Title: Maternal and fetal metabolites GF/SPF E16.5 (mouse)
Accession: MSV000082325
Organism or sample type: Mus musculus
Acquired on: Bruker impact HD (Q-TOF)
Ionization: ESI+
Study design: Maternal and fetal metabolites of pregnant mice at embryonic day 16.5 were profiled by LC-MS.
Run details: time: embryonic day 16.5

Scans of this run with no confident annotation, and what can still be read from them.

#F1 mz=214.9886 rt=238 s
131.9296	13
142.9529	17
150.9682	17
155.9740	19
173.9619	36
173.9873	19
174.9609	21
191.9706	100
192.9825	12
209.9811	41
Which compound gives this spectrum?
Reads as inorganic or metal-containing ion.

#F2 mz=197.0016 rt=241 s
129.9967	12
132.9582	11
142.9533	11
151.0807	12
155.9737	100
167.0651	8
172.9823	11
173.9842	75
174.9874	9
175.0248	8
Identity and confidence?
Reads as inorganic or metal-containing ion.

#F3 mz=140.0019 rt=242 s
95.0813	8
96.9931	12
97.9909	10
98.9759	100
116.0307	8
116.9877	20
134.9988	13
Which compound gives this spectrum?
Reads as inorganic or metal-containing ion.

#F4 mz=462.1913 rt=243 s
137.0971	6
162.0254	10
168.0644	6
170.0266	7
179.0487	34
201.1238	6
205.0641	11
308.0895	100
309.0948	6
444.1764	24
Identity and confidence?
Ion formula probably C19H32N3O8S+.

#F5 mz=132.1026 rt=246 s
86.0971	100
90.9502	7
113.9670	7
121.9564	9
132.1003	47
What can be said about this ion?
Ion formula probably C6H14NO2+. Possibly formed in the source.

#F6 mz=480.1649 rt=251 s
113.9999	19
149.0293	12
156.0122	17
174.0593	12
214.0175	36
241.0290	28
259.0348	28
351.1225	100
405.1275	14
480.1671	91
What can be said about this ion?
Ion formula probably C18H30N3O10S+.

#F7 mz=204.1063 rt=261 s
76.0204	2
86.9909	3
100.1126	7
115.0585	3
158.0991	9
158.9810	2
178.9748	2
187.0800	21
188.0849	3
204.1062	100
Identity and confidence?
Ion formula probably C9H18NO2S+. The call may need more than this one scan.
Ranked candidates for C9H17NO2S [M+H]+: 14% 2-pentyl-1,3-thiazolidine-4-carboxylic acid, CCCCCC1NC(C(=O)O)CS1; 5% 2-pentan-2-yl-1,3-thiazolidine-4-carboxylic acid, CCCC(C)C1NC(C(=O)O)CS1; 3% CC(C)CCC1NC(C(=O)O)CS1 (in silico); 78% none of these

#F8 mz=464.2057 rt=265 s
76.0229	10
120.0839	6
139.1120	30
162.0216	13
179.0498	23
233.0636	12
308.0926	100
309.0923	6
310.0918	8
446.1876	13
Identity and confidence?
Likely 4-hydroxynonenal glutathione, CCCCCC(O)C(CC=O)SCC(NC(=O)CCC(N)C(=O)O)C(=O)NCC(=O)O or a close isomer (C19H33N3O8S, [M+H]+).
Ranked candidates for C19H33N3O8S [M+H]+: 30% GSHNA, CCCCCC1OC(O)CC1SCC(NC(=O)CCC(N)C(=O)O)C(=O)NCC(=O)O; 24% 4-hydroxynonenal glutathione, CCCCCC(O)C(CC=O)SCC(NC(=O)CCC(N)C(=O)O)C(=O)NCC(=O)O; 46% none of these
